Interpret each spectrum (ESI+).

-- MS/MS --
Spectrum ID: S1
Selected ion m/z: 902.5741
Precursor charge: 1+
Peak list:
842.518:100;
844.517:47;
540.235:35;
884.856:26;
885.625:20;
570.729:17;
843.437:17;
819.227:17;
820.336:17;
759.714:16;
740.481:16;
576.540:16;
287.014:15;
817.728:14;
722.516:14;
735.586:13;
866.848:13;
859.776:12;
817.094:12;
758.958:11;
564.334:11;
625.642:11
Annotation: Ion formula probably C47H85NO13P+. Another ion of the same compound would help confirm this. Elutes at 943 s.

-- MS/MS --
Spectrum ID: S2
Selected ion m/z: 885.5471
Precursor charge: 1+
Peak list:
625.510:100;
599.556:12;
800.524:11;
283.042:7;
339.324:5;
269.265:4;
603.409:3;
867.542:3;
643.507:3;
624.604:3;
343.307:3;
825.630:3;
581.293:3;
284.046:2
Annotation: Probably PI 38:5, C47H81O13P, as [M+H]+. Confidence 0.79. Elutes at 944 s.
Annotated peaks: 599.556 C44H71+; 339.324 C22H43O2+; 283.042 C5H16O11P+

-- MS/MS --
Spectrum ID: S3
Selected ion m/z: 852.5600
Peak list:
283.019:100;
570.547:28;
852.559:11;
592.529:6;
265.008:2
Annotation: Ion formula probably C48H79NNaO10+. Another ion of the same compound would help confirm this. Elutes at 945 s.

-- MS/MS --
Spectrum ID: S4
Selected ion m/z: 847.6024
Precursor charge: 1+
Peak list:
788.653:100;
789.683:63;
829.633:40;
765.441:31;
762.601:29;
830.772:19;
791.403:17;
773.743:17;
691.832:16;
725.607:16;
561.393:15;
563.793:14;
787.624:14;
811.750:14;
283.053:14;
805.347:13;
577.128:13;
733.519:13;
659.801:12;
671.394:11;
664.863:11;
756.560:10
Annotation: Ion formula probably C48H83N2O10+. This scan alone may not settle the call. Much of the strong signal is not assigned to this ion. Elutes at 947 s.

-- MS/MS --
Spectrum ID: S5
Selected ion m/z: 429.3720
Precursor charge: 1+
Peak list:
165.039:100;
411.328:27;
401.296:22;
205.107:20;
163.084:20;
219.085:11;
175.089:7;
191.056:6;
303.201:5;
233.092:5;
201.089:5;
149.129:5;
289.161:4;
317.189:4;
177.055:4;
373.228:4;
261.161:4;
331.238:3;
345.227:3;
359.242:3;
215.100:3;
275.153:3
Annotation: Ion formula C29H49O2+; adduct and structure open. This scan alone may not settle the call. Much of the strong signal is not assigned to this ion. Elutes at 954 s.

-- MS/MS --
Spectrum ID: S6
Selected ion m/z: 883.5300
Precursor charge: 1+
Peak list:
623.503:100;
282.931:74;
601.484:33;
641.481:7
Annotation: Tentatively the lipid PI 38:6 (C47H79O13P, [M+H]+). This scan alone may not settle the call. Confidence 0.67. Elutes at 955 s.
Annotated peaks: 601.484 C38H65O5+

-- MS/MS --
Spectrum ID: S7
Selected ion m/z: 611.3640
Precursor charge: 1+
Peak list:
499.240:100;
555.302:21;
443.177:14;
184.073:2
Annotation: Ion formula probably C40H52O3P+. Confidence 0.66. Elutes at 960 s.
Possible structures for C40H51O3P [M+H]+ (probability): 0.10 CC(C)(C)c1ccc(OP(Oc2ccc(-c3ccccc3)cc2)Oc2ccc(C(C)(C)C)cc2C(C)(C)C)c(C(C)(C)C)c1 (in silico); 0.90 none of these
Annotated peaks: 555.302 C36H44O3P+ loss of C4H8; 499.240 C32H36O3P+; 443.177 C28H28O3P+

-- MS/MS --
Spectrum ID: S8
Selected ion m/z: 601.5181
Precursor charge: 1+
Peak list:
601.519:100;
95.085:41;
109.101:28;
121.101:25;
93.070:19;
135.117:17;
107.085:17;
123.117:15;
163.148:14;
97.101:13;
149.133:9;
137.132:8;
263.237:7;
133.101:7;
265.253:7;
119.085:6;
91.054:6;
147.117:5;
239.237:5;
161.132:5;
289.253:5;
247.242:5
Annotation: Likely formula C39H70O5 ([M+H-H2O]+, ion C39H69O4+). Confidence 0.82. Elutes at 962 s.
Annotated peaks: 601.519 precursor; 289.253 C20H33O+; 265.253 C18H33O+; 263.237 C18H31O+; 247.242 C18H31+; 239.237 C16H31O+; 163.148 C12H19+; 161.132 C12H17+; 149.133 C11H17+; 147.117 C11H15+; 137.132 C10H17+; 135.117 C10H15+; 133.101 C10H13+; 123.117 C9H15+; 121.101 C9H13+; 119.085 C9H11+; 109.101 C8H13+; 107.085 C8H11+; 97.101 C7H13+; 95.085 C7H11+; 93.070 C7H9+; 91.054 C7H7+

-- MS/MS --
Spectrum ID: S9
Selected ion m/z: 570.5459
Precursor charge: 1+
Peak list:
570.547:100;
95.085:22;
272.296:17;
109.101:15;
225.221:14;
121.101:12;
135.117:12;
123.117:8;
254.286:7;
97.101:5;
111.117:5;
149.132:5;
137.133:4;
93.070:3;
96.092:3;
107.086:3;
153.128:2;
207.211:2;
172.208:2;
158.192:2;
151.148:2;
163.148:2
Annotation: Low-mass fragments fit 163.148 C12H19+, 153.128 C10H17O+, 151.148 C11H19+, 149.132 C11H17+, 137.133 C10H17+, 135.117 C10H15+, 123.117 C9H15+, 121.101 C9H13+, 111.117 C8H15+, 109.101 C8H13+, 107.086 C8H11+, 97.101 C7H13+, 95.085 C7H11+, 93.070 C7H9+. Elutes at 965 s.

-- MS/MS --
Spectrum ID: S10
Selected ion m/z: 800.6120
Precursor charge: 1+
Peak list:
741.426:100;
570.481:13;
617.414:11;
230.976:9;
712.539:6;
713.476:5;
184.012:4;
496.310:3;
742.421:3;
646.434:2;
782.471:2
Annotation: Ion formula probably C45H87NO8P+. This scan alone may not settle the call. Much of the strong signal is not assigned to this ion. Elutes at 968 s.

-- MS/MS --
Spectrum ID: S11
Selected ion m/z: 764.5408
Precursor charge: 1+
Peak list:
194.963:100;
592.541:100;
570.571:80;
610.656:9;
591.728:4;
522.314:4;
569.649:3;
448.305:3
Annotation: Ion formula probably C40H79NO10P+. This scan alone may not settle the call. Confidence 0.79. Elutes at 971 s.
Annotated peaks: 592.541 C34H75NO4P+

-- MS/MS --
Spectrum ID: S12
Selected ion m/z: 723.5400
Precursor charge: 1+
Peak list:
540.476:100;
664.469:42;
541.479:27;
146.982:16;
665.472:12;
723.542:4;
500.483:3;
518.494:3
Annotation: Tentatively the lipid SM 34:2;O2 (C39H77N2O6P, [M+Na]+). Confidence 0.53. Elutes at 981 s.
Annotated peaks: 723.542 precursor; 664.469 C36H68NNaO6P+ loss of C3H9N; 146.982 C2H5NaO4P+

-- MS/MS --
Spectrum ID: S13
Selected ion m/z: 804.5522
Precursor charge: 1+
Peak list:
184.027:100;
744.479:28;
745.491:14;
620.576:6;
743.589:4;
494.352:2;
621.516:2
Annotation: Ion formula C46H79NO8P+; adduct and structure open. This scan alone may not settle the call. Elutes at 994 s.

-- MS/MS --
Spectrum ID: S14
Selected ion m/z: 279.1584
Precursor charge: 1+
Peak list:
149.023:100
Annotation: Likely formula C16H22O4 ([M+H]+, ion C16H23O4+). Confidence 0.77. Elutes at 995 s.
Possible structures for C16H22O4 [M+H]+ (probability): 0.27 Dibutyl phthalate, CCCCOC(=O)c1ccccc1C(=O)OCCCC; 0.06 Diisobutyl phthalate, CC(C)COC(=O)c1ccccc1C(=O)OCC(C)C; 0.05 Octyl hydrogen phthalate, CCCCCCCCOC(=O)c1ccccc1C(=O)O; 0.62 none of these
Annotated peaks: 149.023 C8H5O3+

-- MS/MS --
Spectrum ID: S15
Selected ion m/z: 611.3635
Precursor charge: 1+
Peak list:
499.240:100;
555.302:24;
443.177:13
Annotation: Ion formula probably C40H52O3P+. Likely class: Benzene and substituted derivatives. Confidence 0.66. Elutes at 997 s.
Possible structures for C40H51O3P [M+H]+ (probability): 0.10 CC(C)(C)c1ccc(OP(Oc2ccc(-c3ccccc3)cc2)Oc2ccc(C(C)(C)C)cc2C(C)(C)C)c(C(C)(C)C)c1 (in silico); 0.90 none of these
Annotated peaks: 555.302 C36H44O3P+ loss of C4H8; 499.240 C32H36O3P+; 443.177 C28H28O3P+

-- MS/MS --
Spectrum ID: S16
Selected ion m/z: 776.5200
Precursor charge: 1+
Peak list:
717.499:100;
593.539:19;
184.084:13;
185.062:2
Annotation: Ion formula probably C44H75NO8P+. This scan alone may not settle the call. Much of the strong signal is not assigned to this ion. Elutes at 1000 s.

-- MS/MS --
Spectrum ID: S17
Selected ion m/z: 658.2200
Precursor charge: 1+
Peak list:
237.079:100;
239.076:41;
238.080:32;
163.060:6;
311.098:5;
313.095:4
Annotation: Tentative formulas, best first: C24H41N3O16P+ (score 0.08, explains 100%). Elutes at 1003 s.

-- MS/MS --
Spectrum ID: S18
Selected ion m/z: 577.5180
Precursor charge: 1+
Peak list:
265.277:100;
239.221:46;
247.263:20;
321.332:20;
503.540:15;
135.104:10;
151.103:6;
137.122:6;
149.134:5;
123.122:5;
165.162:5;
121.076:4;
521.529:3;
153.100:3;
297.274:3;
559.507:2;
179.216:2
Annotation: Ion formula probably C37H69O4+. Much of the strong signal is not assigned to this ion. Elutes at 1009 s.

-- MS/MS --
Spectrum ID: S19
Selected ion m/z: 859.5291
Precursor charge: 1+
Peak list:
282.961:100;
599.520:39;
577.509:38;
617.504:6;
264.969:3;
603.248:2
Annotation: Ion formula probably C45H80O13P+. This scan alone may not settle the call. Elutes at 1012 s.

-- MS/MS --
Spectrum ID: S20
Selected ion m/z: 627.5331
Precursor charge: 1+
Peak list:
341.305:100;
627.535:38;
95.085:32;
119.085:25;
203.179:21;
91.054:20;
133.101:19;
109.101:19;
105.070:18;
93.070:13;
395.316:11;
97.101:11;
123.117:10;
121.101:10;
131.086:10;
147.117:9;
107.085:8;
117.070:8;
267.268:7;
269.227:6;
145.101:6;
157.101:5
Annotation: Ion formula probably C41H71O4+. Elutes at 1028 s.
Annotated peaks: 627.535 precursor; 395.316 C24H43O4+; 341.305 C21H41O3+; 269.227 C20H29+; 267.268 C18H35O+; 203.179 C15H23+; 157.101 C12H13+; 147.117 C11H15+; 145.101 C11H13+; 133.101 C10H13+; 131.086 C10H11+; 123.117 C9H15+; 121.101 C9H13+; 119.085 C9H11+; 117.070 C9H9+; 109.101 C8H13+; 107.085 C8H11+; 105.070 C8H9+; 97.101 C7H13+; 95.085 C7H11+; 93.070 C7H9+; 91.054 C7H7+

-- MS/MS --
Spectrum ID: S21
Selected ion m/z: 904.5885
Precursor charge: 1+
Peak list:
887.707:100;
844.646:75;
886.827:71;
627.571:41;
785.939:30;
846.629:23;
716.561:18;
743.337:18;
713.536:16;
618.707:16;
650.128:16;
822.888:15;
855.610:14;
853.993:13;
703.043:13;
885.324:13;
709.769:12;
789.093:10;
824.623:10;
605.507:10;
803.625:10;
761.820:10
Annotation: Ion formula probably C47H87NO13P+. Much of the strong signal is not assigned to this ion. Elutes at 1029 s.

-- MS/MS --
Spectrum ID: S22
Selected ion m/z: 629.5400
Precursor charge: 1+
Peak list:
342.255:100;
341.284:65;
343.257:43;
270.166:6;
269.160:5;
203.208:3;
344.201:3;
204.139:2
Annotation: Ion formula probably C41H71O4+. Elutes at 1033 s.

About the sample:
Acquired on: LTQ Velos ETD
Method: LC-MS/MS lipidomics, positive mode
Run type: pooled QC
Project: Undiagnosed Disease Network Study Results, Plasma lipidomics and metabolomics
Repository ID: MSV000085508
